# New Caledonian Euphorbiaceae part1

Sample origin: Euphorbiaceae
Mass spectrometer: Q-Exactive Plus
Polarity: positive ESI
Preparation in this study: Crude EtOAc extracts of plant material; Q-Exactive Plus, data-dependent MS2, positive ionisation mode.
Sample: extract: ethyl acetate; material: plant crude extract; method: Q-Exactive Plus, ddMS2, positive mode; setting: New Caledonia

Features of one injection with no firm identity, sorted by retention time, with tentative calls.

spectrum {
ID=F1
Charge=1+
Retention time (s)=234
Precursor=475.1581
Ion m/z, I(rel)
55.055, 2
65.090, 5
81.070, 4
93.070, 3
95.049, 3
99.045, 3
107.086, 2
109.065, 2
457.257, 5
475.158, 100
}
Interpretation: By mass alone: 109.065 C7H9O+, 107.086 C8H11+, 99.045 C5H7O2+, 95.049 C6H7O+, 93.070 C7H9+, 81.070 C6H9+. No formula scored well. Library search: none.

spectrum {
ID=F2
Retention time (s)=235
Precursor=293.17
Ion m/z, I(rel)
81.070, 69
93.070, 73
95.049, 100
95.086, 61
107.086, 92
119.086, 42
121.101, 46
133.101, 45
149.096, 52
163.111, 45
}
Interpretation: By mass alone: 149.096 C10H13O+, 119.086 C9H11+, 107.086 C8H11+, 95.086 C7H11+, 95.049 C6H7O+, 93.070 C7H9+, 81.070 C6H9+. No formula scored well. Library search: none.

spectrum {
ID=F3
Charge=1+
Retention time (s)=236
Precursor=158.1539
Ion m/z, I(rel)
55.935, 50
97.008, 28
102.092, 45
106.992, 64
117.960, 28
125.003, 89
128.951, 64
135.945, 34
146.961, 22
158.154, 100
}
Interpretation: By mass alone: 102.092 C5H12NO+. No formula scored well. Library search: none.

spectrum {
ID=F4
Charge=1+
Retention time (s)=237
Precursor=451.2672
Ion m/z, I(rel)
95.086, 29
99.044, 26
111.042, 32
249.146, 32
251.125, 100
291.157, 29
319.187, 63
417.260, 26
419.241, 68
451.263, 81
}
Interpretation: By mass alone: 99.044 C5H7O2+, 95.086 C7H11+. No formula scored well. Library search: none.

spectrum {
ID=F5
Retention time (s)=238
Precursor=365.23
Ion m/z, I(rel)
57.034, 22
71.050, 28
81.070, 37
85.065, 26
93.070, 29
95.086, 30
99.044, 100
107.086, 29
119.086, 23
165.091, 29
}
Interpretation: By mass alone: 119.086 C9H11+, 107.086 C8H11+, 99.044 C5H7O2+, 95.086 C7H11+, 93.070 C7H9+, 85.065 C5H9O+, 81.070 C6H9+, 71.050 C4H7O+. No formula scored well. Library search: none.

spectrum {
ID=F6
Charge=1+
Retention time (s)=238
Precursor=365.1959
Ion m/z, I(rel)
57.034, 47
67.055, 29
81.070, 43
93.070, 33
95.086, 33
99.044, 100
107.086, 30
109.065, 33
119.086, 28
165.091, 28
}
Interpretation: By mass alone: 119.086 C9H11+, 109.065 C7H9O+, 107.086 C8H11+, 99.044 C5H7O2+, 95.086 C7H11+, 93.070 C7H9+, 81.070 C6H9+, 67.055 C5H7+. No formula scored well. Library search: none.

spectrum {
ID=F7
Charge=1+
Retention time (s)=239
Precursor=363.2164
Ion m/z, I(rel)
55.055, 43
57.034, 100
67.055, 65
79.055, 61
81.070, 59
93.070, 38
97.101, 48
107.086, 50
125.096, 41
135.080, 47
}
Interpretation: By mass alone: 135.080 C9H11O+, 125.096 C8H13O+, 107.086 C8H11+, 97.101 C7H13+, 93.070 C7H9+, 81.070 C6H9+, 79.055 C6H7+, 67.055 C5H7+. No formula scored well. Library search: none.

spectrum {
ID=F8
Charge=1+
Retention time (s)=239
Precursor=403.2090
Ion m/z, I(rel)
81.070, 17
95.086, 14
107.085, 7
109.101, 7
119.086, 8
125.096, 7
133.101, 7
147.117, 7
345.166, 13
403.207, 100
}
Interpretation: By mass alone: 125.096 C8H13O+, 119.086 C9H11+, 109.101 C8H13+, 107.085 C8H11+, 95.086 C7H11+, 81.070 C6H9+. No formula scored well. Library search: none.

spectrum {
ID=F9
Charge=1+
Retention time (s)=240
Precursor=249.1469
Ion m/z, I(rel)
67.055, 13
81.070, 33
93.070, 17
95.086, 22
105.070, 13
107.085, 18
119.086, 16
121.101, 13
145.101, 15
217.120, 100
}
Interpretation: By mass alone: 119.086 C9H11+, 107.085 C8H11+, 105.070 C8H9+, 95.086 C7H11+, 93.070 C7H9+, 81.070 C6H9+, 67.055 C5H7+. No formula scored well. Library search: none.

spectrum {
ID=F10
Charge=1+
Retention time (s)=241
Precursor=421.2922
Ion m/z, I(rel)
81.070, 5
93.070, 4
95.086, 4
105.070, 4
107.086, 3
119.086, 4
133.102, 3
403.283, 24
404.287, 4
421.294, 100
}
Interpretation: By mass alone: 119.086 C9H11+, 107.086 C8H11+, 105.070 C8H9+, 95.086 C7H11+, 93.070 C7H9+, 81.070 C6H9+. No formula scored well. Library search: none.

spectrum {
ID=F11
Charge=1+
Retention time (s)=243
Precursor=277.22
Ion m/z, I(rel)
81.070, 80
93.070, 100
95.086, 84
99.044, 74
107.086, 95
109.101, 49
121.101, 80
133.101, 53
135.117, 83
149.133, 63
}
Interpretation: No formula scored well. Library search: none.

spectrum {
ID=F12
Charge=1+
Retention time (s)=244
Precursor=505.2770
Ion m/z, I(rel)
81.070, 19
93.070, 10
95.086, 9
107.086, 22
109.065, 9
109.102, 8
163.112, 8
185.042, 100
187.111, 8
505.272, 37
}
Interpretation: By mass alone: 163.112 C11H15O+, 109.102 C8H13+, 107.086 C8H11+, 95.086 C7H11+, 93.070 C7H9+, 81.070 C6H9+. No formula scored well. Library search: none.

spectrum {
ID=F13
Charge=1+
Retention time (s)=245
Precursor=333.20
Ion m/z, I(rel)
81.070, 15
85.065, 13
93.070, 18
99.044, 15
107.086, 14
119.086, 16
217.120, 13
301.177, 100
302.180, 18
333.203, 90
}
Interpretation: By mass alone: 119.086 C9H11+, 107.086 C8H11+, 99.044 C5H7O2+, 93.070 C7H9+, 85.065 C5H9O+, 81.070 C6H9+. No formula scored well. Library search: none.

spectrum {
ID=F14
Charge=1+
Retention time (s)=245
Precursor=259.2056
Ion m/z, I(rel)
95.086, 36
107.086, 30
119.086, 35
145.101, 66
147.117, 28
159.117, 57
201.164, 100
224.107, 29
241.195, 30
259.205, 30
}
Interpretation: By mass alone: 119.086 C9H11+, 107.086 C8H11+, 95.086 C7H11+. No formula scored well. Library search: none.

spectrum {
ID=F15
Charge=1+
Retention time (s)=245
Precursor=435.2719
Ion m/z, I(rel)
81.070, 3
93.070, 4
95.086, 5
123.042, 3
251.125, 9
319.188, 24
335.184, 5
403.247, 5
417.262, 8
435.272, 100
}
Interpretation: By mass alone: 95.086 C7H11+, 93.070 C7H9+, 81.070 C6H9+. No formula scored well. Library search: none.

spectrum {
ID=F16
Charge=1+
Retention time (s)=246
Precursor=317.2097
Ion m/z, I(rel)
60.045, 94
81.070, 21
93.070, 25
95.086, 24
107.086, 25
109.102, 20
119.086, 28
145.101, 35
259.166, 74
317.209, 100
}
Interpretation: By mass alone: 119.086 C9H11+, 109.102 C8H13+, 107.086 C8H11+, 95.086 C7H11+, 93.070 C7H9+, 81.070 C6H9+. No formula scored well. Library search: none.

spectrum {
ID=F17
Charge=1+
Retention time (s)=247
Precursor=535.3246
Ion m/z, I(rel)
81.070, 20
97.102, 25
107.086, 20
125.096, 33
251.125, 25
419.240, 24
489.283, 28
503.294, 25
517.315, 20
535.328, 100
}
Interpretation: By mass alone: 125.096 C8H13O+, 107.086 C8H11+, 97.102 C7H13+, 81.070 C6H9+. No formula scored well. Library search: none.

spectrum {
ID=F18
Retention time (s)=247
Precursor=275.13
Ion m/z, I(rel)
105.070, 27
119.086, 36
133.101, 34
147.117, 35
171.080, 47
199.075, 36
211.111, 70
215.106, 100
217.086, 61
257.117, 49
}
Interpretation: Likely calcium adduct ion: CaC13H24O2Na+.

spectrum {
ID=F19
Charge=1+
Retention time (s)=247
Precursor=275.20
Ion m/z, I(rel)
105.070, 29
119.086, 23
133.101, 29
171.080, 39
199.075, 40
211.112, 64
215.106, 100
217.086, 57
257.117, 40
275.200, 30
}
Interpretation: By mass alone: 119.086 C9H11+, 105.070 C8H9+. No formula scored well. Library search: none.

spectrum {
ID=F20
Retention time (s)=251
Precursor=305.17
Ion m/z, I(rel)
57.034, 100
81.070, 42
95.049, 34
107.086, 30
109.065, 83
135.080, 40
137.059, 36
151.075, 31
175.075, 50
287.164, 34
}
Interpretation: By mass alone: 135.080 C9H11O+, 109.065 C7H9O+, 107.086 C8H11+, 95.049 C6H7O+, 81.070 C6H9+. No formula scored well. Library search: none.

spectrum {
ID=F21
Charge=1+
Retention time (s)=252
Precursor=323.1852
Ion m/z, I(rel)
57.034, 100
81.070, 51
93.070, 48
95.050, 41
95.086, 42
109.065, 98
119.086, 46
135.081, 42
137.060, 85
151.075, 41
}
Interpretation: By mass alone: 135.081 C9H11O+, 119.086 C9H11+, 109.065 C7H9O+, 95.086 C7H11+, 95.050 C6H7O+, 93.070 C7H9+, 81.070 C6H9+. No formula scored well. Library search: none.

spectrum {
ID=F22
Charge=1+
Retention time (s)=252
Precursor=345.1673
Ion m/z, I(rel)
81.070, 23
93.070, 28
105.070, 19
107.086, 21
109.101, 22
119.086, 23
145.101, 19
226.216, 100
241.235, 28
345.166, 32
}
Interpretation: By mass alone: 119.086 C9H11+, 109.101 C8H13+, 107.086 C8H11+, 105.070 C8H9+, 93.070 C7H9+, 81.070 C6H9+. No formula scored well. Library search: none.

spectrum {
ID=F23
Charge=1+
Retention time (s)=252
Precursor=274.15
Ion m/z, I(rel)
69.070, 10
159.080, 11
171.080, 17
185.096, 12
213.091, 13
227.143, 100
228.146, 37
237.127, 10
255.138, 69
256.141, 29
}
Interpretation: By mass alone: 69.070 C5H9+. No formula scored well. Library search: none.

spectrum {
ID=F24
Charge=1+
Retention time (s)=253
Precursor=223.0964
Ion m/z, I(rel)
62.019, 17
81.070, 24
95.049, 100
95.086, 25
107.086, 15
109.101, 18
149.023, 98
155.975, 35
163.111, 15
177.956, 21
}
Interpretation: By mass alone: 149.023 C8H5O3+, 109.101 C8H13+, 107.086 C8H11+, 95.086 C7H11+, 95.049 C6H7O+, 81.070 C6H9+. No formula scored well. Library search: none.

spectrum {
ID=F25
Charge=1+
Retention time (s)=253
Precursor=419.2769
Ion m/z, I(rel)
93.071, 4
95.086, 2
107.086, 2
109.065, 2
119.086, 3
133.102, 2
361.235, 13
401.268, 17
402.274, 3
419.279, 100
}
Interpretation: By mass alone: 119.086 C9H11+, 109.065 C7H9O+, 107.086 C8H11+, 95.086 C7H11+. No formula scored well. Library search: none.

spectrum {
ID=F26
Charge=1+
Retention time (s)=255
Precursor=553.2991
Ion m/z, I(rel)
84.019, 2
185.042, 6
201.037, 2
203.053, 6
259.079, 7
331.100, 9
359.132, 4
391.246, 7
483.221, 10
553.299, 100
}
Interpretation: No formula scored well. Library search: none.

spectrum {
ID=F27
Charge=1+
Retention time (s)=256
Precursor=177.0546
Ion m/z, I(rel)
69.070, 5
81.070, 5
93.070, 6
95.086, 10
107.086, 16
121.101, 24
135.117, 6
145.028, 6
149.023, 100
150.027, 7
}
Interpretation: By mass alone: 149.023 C8H5O3+. No formula scored well. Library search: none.

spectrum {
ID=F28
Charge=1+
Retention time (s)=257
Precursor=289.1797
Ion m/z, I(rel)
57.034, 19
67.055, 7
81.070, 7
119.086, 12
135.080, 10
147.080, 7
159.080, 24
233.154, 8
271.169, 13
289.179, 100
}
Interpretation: By mass alone: 159.080 C11H11O+, 147.080 C10H11O+, 135.080 C9H11O+, 119.086 C9H11+, 81.070 C6H9+, 67.055 C5H7+. No formula scored well. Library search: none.

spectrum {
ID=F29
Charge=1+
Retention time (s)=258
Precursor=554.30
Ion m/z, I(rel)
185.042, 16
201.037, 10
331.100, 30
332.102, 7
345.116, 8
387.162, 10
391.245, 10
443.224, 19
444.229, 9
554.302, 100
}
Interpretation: Tentatively the lipid MGMG 18:3;O (C27H46O10, [M+Na]+). The selected precursor is its M+1 isotope peak.

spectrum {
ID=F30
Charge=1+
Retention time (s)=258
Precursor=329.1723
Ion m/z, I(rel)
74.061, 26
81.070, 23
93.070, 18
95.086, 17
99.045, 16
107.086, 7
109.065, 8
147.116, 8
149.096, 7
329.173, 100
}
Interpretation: By mass alone: 109.065 C7H9O+, 107.086 C8H11+, 99.045 C5H7O2+, 95.086 C7H11+, 93.070 C7H9+, 81.070 C6H9+, 74.061 C3H8NO+. No formula scored well. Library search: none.

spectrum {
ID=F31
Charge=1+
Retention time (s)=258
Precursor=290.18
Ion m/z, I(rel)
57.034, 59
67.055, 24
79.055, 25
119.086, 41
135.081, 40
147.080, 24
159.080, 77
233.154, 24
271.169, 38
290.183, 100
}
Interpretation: By mass alone: 79.055 C6H7+. No formula scored well. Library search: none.

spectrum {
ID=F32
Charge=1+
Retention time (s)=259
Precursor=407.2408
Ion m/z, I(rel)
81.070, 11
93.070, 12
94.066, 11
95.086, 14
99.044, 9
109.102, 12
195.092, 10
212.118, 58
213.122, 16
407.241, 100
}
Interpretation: By mass alone: 109.102 C8H13+, 99.044 C5H7O2+, 95.086 C7H11+, 94.066 C6H8N+, 93.070 C7H9+, 81.070 C6H9+. No formula scored well. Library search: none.

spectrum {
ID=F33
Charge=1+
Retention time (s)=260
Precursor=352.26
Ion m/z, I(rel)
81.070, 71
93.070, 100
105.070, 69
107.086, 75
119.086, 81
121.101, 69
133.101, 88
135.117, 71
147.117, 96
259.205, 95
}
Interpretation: By mass alone: 119.086 C9H11+, 107.086 C8H11+, 105.070 C8H9+, 93.070 C7H9+, 81.070 C6H9+. No formula scored well. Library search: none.

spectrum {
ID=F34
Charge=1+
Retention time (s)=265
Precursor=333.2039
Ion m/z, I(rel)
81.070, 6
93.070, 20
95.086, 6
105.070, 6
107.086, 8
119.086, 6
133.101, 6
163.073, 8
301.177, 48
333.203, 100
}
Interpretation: By mass alone: 119.086 C9H11+, 107.086 C8H11+, 105.070 C8H9+, 95.086 C7H11+, 93.070 C7H9+, 81.070 C6H9+. No formula scored well. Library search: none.
